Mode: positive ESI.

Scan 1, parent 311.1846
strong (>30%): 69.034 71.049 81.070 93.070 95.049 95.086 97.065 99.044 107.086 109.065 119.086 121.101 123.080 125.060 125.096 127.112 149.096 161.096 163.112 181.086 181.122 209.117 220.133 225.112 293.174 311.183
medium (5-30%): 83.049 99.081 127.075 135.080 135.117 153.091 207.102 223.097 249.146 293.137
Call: Best ion formula, uncertain: C15H28NaO5+. Another ion of the same compound would help confirm this. (p = 0.70). Retention time: 1.8 min.
Annotated peaks: 69.034 = C4H5O+; 71.049 = C4H7O+; 81.070 = C6H9+; 83.049 = C5H7O+; 93.070 = C7H9+; 95.049 = C6H7O+; 95.086 = C7H11+; 97.065 = C6H9O+; 99.044 = C5H7O2+; 99.081 = C6H11O+; 107.086 = C8H11+; 109.065 = C7H9O+; 119.086 = C9H11+; 125.060 = C7H9O2+; 127.075 = C7H11O2+; 127.112 = C8H15O+; 135.117 = C10H15+; 153.091 = C9H13O2+; 161.096 = C11H13O+; 163.112 = C11H15O+; 181.122 = C11H17O2+; 209.117 = C12H17O3+; 293.174 = C15H26NaO4+; 311.183 = precursor

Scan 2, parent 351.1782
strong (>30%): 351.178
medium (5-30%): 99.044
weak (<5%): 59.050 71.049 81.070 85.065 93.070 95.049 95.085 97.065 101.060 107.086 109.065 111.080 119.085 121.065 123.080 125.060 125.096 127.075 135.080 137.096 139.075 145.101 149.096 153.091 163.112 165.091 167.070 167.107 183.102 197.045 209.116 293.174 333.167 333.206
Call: Best ion formula, uncertain: C17H28NaO6+. This scan alone may not settle the call. (p = 0.69). Retention time: 2.2 min.
Annotated peaks: 59.050 = C3H7O+; 71.049 = C4H7O+; 81.070 = C6H9+; 85.065 = C5H9O+; 93.070 = C7H9+; 95.049 = C6H7O+; 95.085 = C7H11+; 97.065 = C6H9O+; 99.044 = C5H7O2+; 101.060 = C5H9O2+; 107.086 = C8H11+; 109.065 = C7H9O+; 111.080 = C7H11O+; 119.085 = C9H11+; 121.065 = C8H9O+; 125.060 = C7H9O2+; 127.075 = C7H11O2+; 137.096 = C9H13O+; 139.075 = C8H11O2+; 145.101 = C11H13+; 153.091 = C9H13O2+; 163.112 = C11H15O+; 165.091 = C10H13O2+; 167.070 = C9H11O3+; 167.107 = C10H15O2+; 183.102 = C10H15O3+; 197.045 = C9H9O5+; 333.167 = C17H26NaO5+; 351.178 = precursor

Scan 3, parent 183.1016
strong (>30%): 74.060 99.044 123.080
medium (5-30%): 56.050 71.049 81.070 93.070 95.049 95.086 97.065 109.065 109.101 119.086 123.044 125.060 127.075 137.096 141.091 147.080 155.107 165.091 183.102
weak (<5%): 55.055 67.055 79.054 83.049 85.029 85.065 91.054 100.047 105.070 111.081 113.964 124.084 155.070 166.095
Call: Likely formula C10H14O3 ([M+H]+, ion C10H15O3+). (p = 0.89). Retention time: 1.9 min.
Annotated peaks: 67.055 = C5H7+; 71.049 = C4H7O+; 81.070 = C6H9+; 85.065 = C5H9O+; 93.070 = C7H9+; 95.049 = C6H7O+; 95.086 = C7H11+; 97.065 = C6H9O+; 99.044 = C5H7O2+; 105.070 = C8H9+; 109.065 = C7H9O+; 109.101 = C8H13+; 119.086 = C9H11+; 123.044 = C7H7O2+; 125.060 = C7H9O2+; 127.075 = C7H11O2+; 137.096 = C9H13O+; 141.091 = C8H13O2+; 147.080 = C10H11O+; 155.107 = C9H15O2+; 165.091 = C10H13O2+; 183.102 = precursor

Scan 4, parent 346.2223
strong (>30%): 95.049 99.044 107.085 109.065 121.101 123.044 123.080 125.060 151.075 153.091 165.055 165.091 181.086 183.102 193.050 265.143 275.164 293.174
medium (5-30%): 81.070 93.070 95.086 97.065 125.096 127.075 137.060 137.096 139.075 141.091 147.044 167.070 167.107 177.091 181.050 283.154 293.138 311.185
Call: Likely formula C17H28O6 ([M+NH4]+, ion C17H32NO6+). (p = 0.89). Retention time: 2.1 min.
Annotated peaks: 81.070 = C6H9+; 93.070 = C7H9+; 95.049 = C6H7O+; 95.086 = C7H11+; 97.065 = C6H9O+; 99.044 = C5H7O2+; 107.085 = C8H11+; 109.065 = C7H9O+; 123.044 = C7H7O2+; 125.060 = C7H9O2+; 127.075 = C7H11O2+; 137.060 = C8H9O2+; 137.096 = C9H13O+; 139.075 = C8H11O2+; 141.091 = C8H13O2+; 147.044 = C9H7O2+; 151.075 = C9H11O2+; 153.091 = C9H13O2+; 165.055 = C9H9O3+; 165.091 = C10H13O2+; 167.070 = C9H11O3+; 167.107 = C10H15O2+; 177.091 = C11H13O2+; 181.050 = C9H9O4+; 181.086 = C10H13O3+; 183.102 = C10H15O3+; 265.143 = C15H21O4+; 275.164 = C17H23O3+; 283.154 = C15H23O5+; 293.174 = C17H25O4+; 311.185 = C17H27O5+

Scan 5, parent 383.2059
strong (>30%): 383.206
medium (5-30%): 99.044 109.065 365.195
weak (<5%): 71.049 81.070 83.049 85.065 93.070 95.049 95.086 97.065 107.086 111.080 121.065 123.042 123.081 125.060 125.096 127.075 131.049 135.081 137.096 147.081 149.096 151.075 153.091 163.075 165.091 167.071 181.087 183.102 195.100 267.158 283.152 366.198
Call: Neutral losses: H2O to 365.195. Tentative formulas, best first: C20H31O7+, score 0.89. If C20H31O7+: fragment formulas: 365.195 C20H29O6+, 283.152 C15H23O5+, 267.158 C15H23O4+, 195.100 C11H15O3+, 183.102 C10H15O3+, 181.087 C10H13O3+, 167.071 C9H11O3+, 165.091 C10H13O2+, 163.075 C10H11O2+, 153.091 C9H13O2+, 151.075 C9H11O2+, 147.081 C10H11O+, 137.096 C9H13O+, 131.049 C9H7O+, 127.075 C7H11O2+, 125.060 C7H9O2+, 121.065 C8H9O+, 111.080 C7H11O+, 109.065 C7H9O+, 107.086 C8H11+, 99.044 C5H7O2+, 97.065 C6H9O+, 95.086 C7H11+, 95.049 C6H7O+, 93.070 C7H9+, 85.065 C5H9O+, 83.049 C5H7O+, 81.070 C6H9+, 71.049 C4H7O+. Retention time: 2.0 min.

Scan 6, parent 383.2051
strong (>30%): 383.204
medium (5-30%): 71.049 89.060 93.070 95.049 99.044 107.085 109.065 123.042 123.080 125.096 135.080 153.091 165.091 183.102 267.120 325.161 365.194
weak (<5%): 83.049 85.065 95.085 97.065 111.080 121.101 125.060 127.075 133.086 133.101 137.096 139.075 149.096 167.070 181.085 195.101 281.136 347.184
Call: Neutral losses: H2O to 365.194, 2 H2O to 347.184. Small ions: 107.085 C8H11+, 95.085 C7H11+, 93.070 C7H9+, 89.060 C4H9O2+. Often a marker: 89.060 (polyethylene glycol unit); isomers are possible. Tentative formulas, best first: C18H32NaO7+, score 0.35. Retention time: 2.2 min.

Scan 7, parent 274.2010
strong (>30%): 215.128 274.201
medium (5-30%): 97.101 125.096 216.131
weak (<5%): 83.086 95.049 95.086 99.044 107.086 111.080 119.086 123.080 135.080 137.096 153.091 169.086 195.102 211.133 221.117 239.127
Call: Likely formula C14H28NO4 ([M]+, ion C14H28NO4+). (p = 0.85). Retention time: 1.9 min.
Candidates for C14H28NO4 [M]+, with the chance of each: 2-(8-carboxyoctanoyloxy)ethyl-trimethylazanium, C[N+](C)(C)CCOC(=O)CCCCCCCC(=O)O (in silico) 11%; something else 89%
Annotated peaks: 97.101 = C7H13+; 215.128 = C11H19O4+; 274.201 = precursor

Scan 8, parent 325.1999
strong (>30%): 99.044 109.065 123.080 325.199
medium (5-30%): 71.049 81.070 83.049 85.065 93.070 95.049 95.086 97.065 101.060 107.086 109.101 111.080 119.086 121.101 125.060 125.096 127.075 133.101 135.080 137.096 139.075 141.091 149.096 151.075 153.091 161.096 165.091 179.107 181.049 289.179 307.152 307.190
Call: Likely formula C18H28O5 ([M+H]+, ion C18H29O5+). This scan alone may not settle the call. (p = 0.82). Retention time: 2.2 min.
Annotated peaks: 71.049 = C4H7O+; 81.070 = C6H9+; 83.049 = C5H7O+; 85.065 = C5H9O+; 93.070 = C7H9+; 95.049 = C6H7O+; 95.086 = C7H11+; 97.065 = C6H9O+; 99.044 = C5H7O2+; 101.060 = C5H9O2+; 107.086 = C8H11+; 109.065 = C7H9O+; 109.101 = C8H13+; 111.080 = C7H11O+; 119.086 = C9H11+; 125.060 = C7H9O2+; 127.075 = C7H11O2+; 137.096 = C9H13O+; 139.075 = C8H11O2+; 141.091 = C8H13O2+; 151.075 = C9H11O2+; 153.091 = C9H13O2+; 161.096 = C11H13O+; 165.091 = C10H13O2+; 179.107 = C11H15O2+; 181.049 = C9H9O4+; 289.179 = C18H25O3+; 307.190 = C18H27O4+; 325.199 = precursor

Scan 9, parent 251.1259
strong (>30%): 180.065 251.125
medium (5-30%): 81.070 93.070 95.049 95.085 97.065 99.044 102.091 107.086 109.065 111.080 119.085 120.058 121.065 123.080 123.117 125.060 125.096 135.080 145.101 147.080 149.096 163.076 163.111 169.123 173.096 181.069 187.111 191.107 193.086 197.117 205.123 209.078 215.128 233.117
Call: Best ion formula, uncertain: C14H19O4+. This scan alone may not settle the call. (p = 0.87). Retention time: 1.8 min.
Annotated peaks: 81.070 = C6H9+; 93.070 = C7H9+; 95.049 = C6H7O+; 95.085 = C7H11+; 97.065 = C6H9O+; 99.044 = C5H7O2+; 107.086 = C8H11+; 109.065 = C7H9O+; 111.080 = C7H11O+; 119.085 = C9H11+; 121.065 = C8H9O+; 123.117 = C9H15+; 125.060 = C7H9O2+; 145.101 = C11H13+; 147.080 = C10H11O+; 163.076 = C10H11O2+; 163.111 = C11H15O+; 169.123 = C10H17O2+; 173.096 = C12H13O+; 187.111 = C13H15O+; 191.107 = C12H15O2+; 193.086 = C11H13O3+; 197.117 = C11H17O3+; 205.123 = C13H17O2+; 233.117 = C14H17O3+; 251.125 = precursor

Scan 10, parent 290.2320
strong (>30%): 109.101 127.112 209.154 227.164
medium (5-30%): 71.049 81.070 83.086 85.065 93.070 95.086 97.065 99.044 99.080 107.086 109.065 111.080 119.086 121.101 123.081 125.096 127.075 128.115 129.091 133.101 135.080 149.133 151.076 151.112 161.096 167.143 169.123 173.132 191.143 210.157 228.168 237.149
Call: Likely formula C15H28O4 ([M+NH4]+, ion C15H32NO4+). (p = 0.85). Retention time: 2.1 min.
Annotated peaks: 71.049 = C4H7O+; 81.070 = C6H9+; 83.086 = C6H11+; 85.065 = C5H9O+; 93.070 = C7H9+; 95.086 = C7H11+; 97.065 = C6H9O+; 99.044 = C5H7O2+; 99.080 = C6H11O+; 107.086 = C8H11+; 109.065 = C7H9O+; 109.101 = C8H13+; 111.080 = C7H11O+; 119.086 = C9H11+; 127.075 = C7H11O2+; 127.112 = C8H15O+; 129.091 = C7H13O2+; 149.133 = C11H17+; 151.076 = C9H11O2+; 151.112 = C10H15O+; 173.132 = C13H17+; 191.143 = C13H19O+; 209.154 = C13H21O2+; 227.164 = C13H23O3+

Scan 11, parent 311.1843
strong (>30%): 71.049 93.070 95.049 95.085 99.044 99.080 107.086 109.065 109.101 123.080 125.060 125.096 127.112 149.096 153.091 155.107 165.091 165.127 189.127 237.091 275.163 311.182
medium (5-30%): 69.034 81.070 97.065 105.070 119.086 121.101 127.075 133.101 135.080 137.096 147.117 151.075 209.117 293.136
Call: Best ion formula, uncertain: C17H27O5+. (p = 0.87). Retention time: 2.0 min.
Annotated peaks: 69.034 = C4H5O+; 71.049 = C4H7O+; 81.070 = C6H9+; 93.070 = C7H9+; 95.049 = C6H7O+; 95.085 = C7H11+; 97.065 = C6H9O+; 99.044 = C5H7O2+; 99.080 = C6H11O+; 105.070 = C8H9+; 107.086 = C8H11+; 109.065 = C7H9O+; 109.101 = C8H13+; 119.086 = C9H11+; 125.060 = C7H9O2+; 127.075 = C7H11O2+; 127.112 = C8H15O+; 137.096 = C9H13O+; 147.117 = C11H15+; 151.075 = C9H11O2+; 153.091 = C9H13O2+; 155.107 = C9H15O2+; 165.091 = C10H13O2+; 165.127 = C11H17O+; 189.127 = C13H17O+; 209.117 = C12H17O3+; 275.163 = C17H23O3+; 311.182 = precursor

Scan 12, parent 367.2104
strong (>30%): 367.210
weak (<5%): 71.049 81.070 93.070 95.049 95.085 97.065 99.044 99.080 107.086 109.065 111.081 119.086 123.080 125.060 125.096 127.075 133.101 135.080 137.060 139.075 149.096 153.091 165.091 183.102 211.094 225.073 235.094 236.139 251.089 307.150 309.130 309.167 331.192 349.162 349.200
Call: Likely formula C18H32O6 ([M+Na]+, ion C18H32NaO6+). (p = 0.76). Retention time: 2.1 min.
Annotated peaks: 71.049 = C4H7O+; 81.070 = C6H9+; 93.070 = C7H9+; 95.049 = C6H7O+; 95.085 = C7H11+; 97.065 = C6H9O+; 99.044 = C5H7O2+; 99.080 = C6H11O+; 107.086 = C8H11+; 109.065 = C7H9O+; 111.081 = C7H11O+; 119.086 = C9H11+; 125.060 = C7H9O2+; 127.075 = C7H11O2+; 137.060 = C8H9O2+; 139.075 = C8H11O2+; 153.091 = C9H13O2+; 165.091 = C10H13O2+; 183.102 = C10H15O3+; 211.094 = C9H16NaO4+; 225.073 = C9H14NaO5+; 235.094 = C11H16NaO4+; 251.089 = C11H16NaO5+; 307.150 = C15H24NaO5+; 309.130 = C14H22NaO6+; 349.200 = C18H30NaO5+; 367.210 = precursor

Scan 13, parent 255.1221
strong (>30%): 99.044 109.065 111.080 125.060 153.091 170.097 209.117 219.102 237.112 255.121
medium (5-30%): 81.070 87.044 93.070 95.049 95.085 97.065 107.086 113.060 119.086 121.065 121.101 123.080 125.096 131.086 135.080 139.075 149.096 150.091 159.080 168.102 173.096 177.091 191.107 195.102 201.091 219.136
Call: Likely formula C13H18O5 ([M+H]+, ion C13H19O5+). This scan alone may not settle the call. (p = 0.85). Retention time: 1.8 min.
Candidates for C13H18O5 [M+H]+, with the chance of each: CC12CCC3CCCC4CC(=O)OC(O1)C34OO2 4%; O=C(O)CC1CCC2OCC34CCC2(CC3O4)O1 4%; 4-methyl-5-carboxyethyl-2-furanpentanoic acid, Cc1cc(CCCCC(=O)O)oc1CCC(=O)O 4%; something else 88%
Annotated peaks: 81.070 = C6H9+; 87.044 = C4H7O2+; 93.070 = C7H9+; 95.049 = C6H7O+; 95.085 = C7H11+; 97.065 = C6H9O+; 99.044 = C5H7O2+; 107.086 = C8H11+; 109.065 = C7H9O+; 111.080 = C7H11O+; 113.060 = C6H9O2+; 119.086 = C9H11+; 121.065 = C8H9O+; 125.060 = C7H9O2+; 131.086 = C10H11+; 139.075 = C8H11O2+; 153.091 = C9H13O2+; 159.080 = C11H11O+; 173.096 = C12H13O+; 177.091 = C11H13O2+; 191.107 = C12H15O2+; 195.102 = C11H15O3+; 201.091 = C13H13O2+; 209.117 = C12H17O3+; 219.102 = C13H15O3+; 237.112 = C13H17O4+; 255.121 = precursor

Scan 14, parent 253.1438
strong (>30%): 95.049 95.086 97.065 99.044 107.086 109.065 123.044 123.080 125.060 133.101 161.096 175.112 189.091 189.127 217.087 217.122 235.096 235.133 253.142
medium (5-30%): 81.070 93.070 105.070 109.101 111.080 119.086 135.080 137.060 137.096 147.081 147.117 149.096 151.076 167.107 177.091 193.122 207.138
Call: Composition C14H21O4+; not identified further. This scan alone may not settle the call. (p = 0.98). Retention time: 2.1 min.
Annotated peaks: 81.070 = C6H9+; 93.070 = C7H9+; 95.049 = C6H7O+; 95.086 = C7H11+; 97.065 = C6H9O+; 99.044 = C5H7O2+; 105.070 = C8H9+; 107.086 = C8H11+; 109.065 = C7H9O+; 109.101 = C8H13+; 111.080 = C7H11O+; 119.086 = C9H11+; 123.044 = C7H7O2+; 125.060 = C7H9O2+; 137.060 = C8H9O2+; 137.096 = C9H13O+; 147.081 = C10H11O+; 147.117 = C11H15+; 151.076 = C9H11O2+; 161.096 = C11H13O+; 167.107 = C10H15O2+; 175.112 = C12H15O+; 177.091 = C11H13O2+; 189.091 = C12H13O2+; 189.127 = C13H17O+; 193.122 = C12H17O2+; 207.138 = C13H19O2+; 217.122 = C14H17O2+; 235.133 = C14H19O3+; 253.142 = precursor

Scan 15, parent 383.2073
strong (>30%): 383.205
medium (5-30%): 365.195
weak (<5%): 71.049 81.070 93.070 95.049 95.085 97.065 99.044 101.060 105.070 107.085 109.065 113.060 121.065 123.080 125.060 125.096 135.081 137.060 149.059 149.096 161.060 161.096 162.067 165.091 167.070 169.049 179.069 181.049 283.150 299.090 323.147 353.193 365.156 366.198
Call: Neutral losses: H2O to 365.195. Tentative formulas, best first: C20H31O7+, score 0.75; C21H27N4O3+, score 0.24. If C20H31O7+: main product ions: 365.195 C20H29O6+, 353.193 C19H29O6+, 323.147 C17H23O6+, 181.049 C9H9O4+, 179.069 C10H11O3+, 169.049 C8H9O4+, 167.070 C9H11O3+, 165.091 C10H13O2+, 161.096 C11H13O+, 161.060 C10H9O2+, 149.059 C9H9O2+, 137.060 C8H9O2+, 125.060 C7H9O2+, 121.065 C8H9O+, 113.060 C6H9O2+, 109.065 C7H9O+, 107.085 C8H11+, 105.070 C8H9+, 101.060 C5H9O2+, 99.044 C5H7O2+, 97.065 C6H9O+, 95.085 C7H11+, 95.049 C6H7O+, 93.070 C7H9+, 81.070 C6H9+, 71.049 C4H7O+. Retention time: 1.9 min.

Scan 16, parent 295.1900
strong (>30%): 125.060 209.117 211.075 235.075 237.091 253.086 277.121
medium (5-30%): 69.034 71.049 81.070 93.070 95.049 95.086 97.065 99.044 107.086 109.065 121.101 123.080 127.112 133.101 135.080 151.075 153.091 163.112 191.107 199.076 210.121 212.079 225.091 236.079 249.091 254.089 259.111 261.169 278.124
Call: Best ion formula, uncertain: C17H27O4+. (p = 0.81). Retention time: 2.0 min.
Annotated peaks: 69.034 = C4H5O+; 71.049 = C4H7O+; 81.070 = C6H9+; 93.070 = C7H9+; 95.049 = C6H7O+; 95.086 = C7H11+; 97.065 = C6H9O+; 99.044 = C5H7O2+; 107.086 = C8H11+; 109.065 = C7H9O+; 125.060 = C7H9O2+; 127.112 = C8H15O+; 151.075 = C9H11O2+; 153.091 = C9H13O2+; 163.112 = C11H15O+; 191.107 = C12H15O2+; 209.117 = C12H17O3+

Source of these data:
Species: Homo sapiens
Instrument: Q Exactive
Study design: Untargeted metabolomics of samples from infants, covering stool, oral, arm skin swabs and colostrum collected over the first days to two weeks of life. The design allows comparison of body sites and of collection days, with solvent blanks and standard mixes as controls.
Time: day 3
Extract: ethanol-water (9:1)
Material: oral cavity swab
Method: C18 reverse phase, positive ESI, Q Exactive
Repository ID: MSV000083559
